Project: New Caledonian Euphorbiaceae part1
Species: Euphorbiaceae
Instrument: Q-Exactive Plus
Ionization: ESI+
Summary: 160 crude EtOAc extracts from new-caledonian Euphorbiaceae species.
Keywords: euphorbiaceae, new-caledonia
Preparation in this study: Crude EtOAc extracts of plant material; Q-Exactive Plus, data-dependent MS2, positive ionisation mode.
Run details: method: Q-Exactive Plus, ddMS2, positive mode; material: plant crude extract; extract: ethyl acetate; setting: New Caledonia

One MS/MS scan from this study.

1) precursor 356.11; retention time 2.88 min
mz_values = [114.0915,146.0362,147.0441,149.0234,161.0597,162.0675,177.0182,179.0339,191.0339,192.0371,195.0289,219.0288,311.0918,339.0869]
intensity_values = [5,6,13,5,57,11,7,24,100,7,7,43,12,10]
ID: No confident match or formula.
